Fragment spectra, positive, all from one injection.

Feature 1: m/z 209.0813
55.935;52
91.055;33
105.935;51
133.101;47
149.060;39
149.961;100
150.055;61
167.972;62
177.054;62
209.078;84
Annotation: Precursor loses CH4O to 177.054, C2H4O2 to 149.060. Low-mass fragments fit 133.101 C10H13+, 91.055 C7H7+. Often a marker: 91.055 (benzyl or tropylium); isomers are possible. The spectrum may be mixed. Retention 4.3 min. CE 40.

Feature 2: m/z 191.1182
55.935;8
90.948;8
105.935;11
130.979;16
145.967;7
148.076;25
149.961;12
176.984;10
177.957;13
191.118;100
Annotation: Reads as inorganic or metal-containing ion. The spectrum may be mixed. Retention 4.3 min. CE 40.

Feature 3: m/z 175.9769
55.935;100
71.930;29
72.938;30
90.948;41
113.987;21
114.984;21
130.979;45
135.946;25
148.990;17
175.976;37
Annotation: Reads as inorganic or metal-containing ion. Retention 4.3 min. CE 40.

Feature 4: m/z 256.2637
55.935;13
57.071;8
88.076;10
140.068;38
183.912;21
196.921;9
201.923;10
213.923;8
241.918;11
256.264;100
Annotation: Ion C16H34NO+, likely [M+H]+ of C16H33NO; structure open. The spectrum may be mixed. Retention 4.3 min. CE 40.

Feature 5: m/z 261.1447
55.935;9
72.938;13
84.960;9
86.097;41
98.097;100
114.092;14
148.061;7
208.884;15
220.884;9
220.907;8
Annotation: Tentative composition C11H21N2O5+. The call may need more than this one scan. The spectrum may be mixed. Retention 4.4 min. CE 40.
Fragment ions: 86.097 C5H12N+ (loss of C6H9NO5) | 98.097 C6H12N+ (loss of C5H9NO5) | 114.092 C6H12NO+ (loss of C5H9NO4) | 148.061 C5H10NO4+ (loss of C6H11NO)

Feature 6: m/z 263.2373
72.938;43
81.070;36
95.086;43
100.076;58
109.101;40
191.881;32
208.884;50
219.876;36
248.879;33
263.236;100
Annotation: Tentative composition C18H31O+. The call may need more than this one scan. The spectrum may be mixed. Retention 4.3 min. CE 40.

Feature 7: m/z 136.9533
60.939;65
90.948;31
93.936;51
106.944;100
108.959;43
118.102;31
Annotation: Reads as inorganic or metal-containing ion. Retention 4.3 min. CE 40.

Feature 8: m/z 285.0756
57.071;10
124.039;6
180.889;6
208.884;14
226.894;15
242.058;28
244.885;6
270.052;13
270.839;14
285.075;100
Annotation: Tentatively Genkwanin, COc1cc(O)c2c(=O)cc(-c3ccc(O)cc3)oc2c1 or a related isomer (C16H12O5, [M+H]+). The spectrum may be mixed. Retention 4.3 min. CE 40.

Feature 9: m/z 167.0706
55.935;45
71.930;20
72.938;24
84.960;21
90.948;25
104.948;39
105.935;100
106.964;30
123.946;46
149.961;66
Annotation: Reads as inorganic or metal-containing ion. The spectrum may be mixed. Retention 4.3 min. CE 40.

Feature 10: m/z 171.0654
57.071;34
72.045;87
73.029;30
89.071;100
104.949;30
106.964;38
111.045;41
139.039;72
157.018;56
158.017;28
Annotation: Tentative composition C8H11O4+. The call may need more than this one scan. The spectrum may be mixed. Retention 4.4 min. CE 40.

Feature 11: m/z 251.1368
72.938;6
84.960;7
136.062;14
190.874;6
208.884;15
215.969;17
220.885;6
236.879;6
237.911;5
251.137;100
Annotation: Composition C11H20N2NaO3+; not identified further. Another ion of the same compound would help confirm this. Retention 4.3 min. CE 40.

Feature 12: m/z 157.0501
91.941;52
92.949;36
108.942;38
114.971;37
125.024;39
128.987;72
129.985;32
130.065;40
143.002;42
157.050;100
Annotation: Precursor loses CH4O to 125.024. Low-mass fragments fit 125.024 C6H5O3+. The spectrum may be mixed. Retention 4.3 min. CE 40.

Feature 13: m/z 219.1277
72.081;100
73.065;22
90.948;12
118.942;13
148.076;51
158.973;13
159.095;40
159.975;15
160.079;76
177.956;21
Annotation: Ion C8H19N4OS+, likely [M+H]+ of C8H18N4OS; structure open. This scan alone may not settle the call. The spectrum may be mixed. Retention 4.4 min. CE 40.
Fragment ions: 72.081 C4H10N+ (loss of C4H9N3OS) | 73.065 C4H9O+ (loss of C4H10N4S) | 159.095 C7H15N2S+ (loss of CH4N2O)

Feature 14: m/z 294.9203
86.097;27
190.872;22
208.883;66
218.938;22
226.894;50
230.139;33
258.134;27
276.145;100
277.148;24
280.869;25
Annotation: Reads as inorganic or metal-containing ion. This scan alone may not settle the call. The spectrum may be mixed. Retention 4.3 min. CE 40.

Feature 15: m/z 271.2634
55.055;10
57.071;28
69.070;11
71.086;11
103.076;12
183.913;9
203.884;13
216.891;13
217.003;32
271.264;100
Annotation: Ion C17H35O2+, likely [M+H]+ of C17H34O2; structure open. Retention 4.3 min. CE 40.

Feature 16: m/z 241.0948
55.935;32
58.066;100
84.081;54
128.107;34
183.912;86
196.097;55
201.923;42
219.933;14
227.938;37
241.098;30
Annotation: Low-mass fragments fit 128.107 C7H14NO+, 84.081 C5H10N+, 58.066 C3H8N+. Often a marker: 84.081 (lysine or pipecolate immonium); isomers are possible. The spectrum may be mixed. Retention 4.4 min. CE 40.

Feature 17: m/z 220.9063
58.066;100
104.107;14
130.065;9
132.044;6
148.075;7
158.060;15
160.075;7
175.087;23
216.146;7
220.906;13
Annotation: No annotation. The spectrum may be mixed. Retention 4.3 min. CE 40.

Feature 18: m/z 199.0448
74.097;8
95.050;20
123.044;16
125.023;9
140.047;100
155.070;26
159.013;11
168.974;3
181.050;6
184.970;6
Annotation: Unknown. The spectrum may be mixed. Retention 4.3 min. CE 40.

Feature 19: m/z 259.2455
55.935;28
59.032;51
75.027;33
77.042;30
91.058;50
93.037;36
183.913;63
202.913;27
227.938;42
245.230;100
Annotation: No annotation. Retention 4.4 min. CE 40.

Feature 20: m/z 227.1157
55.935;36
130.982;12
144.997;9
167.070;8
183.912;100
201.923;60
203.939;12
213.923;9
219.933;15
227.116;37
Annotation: Composition C12H16N2NaO+; not identified further. Another ion of the same compound would help confirm this. Much of the strong signal is not assigned to this ion. The spectrum may be mixed. Retention 4.4 min. CE 40.

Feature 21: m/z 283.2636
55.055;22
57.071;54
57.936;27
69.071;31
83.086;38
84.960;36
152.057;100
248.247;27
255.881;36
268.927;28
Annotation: Tentative composition C18H35O2+. The spectrum may be mixed. Retention 4.3 min. CE 40.

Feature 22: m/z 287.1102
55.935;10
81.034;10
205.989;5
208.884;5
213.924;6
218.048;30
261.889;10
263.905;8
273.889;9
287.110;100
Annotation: Low-mass fragments fit 81.034 C5H5O+. Retention 4.3 min. CE 40.

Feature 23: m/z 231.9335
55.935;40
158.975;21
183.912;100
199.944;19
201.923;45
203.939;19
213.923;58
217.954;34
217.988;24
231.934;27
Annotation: Reads as inorganic or metal-containing ion. The spectrum may be mixed. Retention 4.3 min. CE 40.

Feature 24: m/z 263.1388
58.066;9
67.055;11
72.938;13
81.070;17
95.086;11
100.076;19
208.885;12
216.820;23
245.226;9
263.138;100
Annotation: Low-mass fragments fit 100.076 C5H10NO+, 95.086 C7H11+, 81.070 C6H9+, 67.055 C5H7+, 58.066 C3H8N+. The spectrum may be mixed. Retention 4.3 min. CE 40.

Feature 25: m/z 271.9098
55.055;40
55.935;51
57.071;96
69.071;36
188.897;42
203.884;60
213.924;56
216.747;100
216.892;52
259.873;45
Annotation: Reads as inorganic or metal-containing ion. The spectrum may be mixed. Retention 4.4 min. CE 40.

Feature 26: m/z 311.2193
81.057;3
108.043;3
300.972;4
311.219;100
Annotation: Tentative composition C16H32NaO4+. Another ion of the same compound would help confirm this. Retention 4.4 min. CE 40.

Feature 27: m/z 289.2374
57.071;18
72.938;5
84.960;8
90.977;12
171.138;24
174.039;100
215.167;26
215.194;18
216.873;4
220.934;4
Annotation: Ion C16H33O4+, likely [M+H]+ of C16H32O4; structure open. Much of the strong signal is not assigned to this ion. The spectrum may be mixed. Retention 4.3 min. CE 40.

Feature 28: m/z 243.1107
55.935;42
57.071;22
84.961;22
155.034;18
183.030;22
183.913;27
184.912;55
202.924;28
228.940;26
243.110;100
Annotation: Composition C12H16N2NaO2+; not identified further. Another ion of the same compound would help confirm this. The spectrum may be mixed. Retention 4.3 min. CE 40.

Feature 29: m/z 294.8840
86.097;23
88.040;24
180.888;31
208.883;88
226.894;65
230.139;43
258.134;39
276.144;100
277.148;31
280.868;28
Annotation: Reads as iron adduct ion (Fe2C4H7O8+). The spectrum may be mixed. Retention 4.4 min. CE 40.

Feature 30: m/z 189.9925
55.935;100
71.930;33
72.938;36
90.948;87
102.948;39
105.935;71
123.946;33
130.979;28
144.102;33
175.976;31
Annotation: Reads as inorganic or metal-containing ion. Retention 4.3 min. CE 40.

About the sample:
Organism or sample type: Triticum aestivum
Mass spectrometer: Thermo Q Exactive HF-X Orbitrap
Run details: extract: 80% methanol; method: positive polarity, C18; strain: Zhoumai 22; material: grain; sample source: wheat grains; chromatography: Reversed phase; Thermo Hypersil GOLD C18 (100 x 2.1mm, 1.9um)
Data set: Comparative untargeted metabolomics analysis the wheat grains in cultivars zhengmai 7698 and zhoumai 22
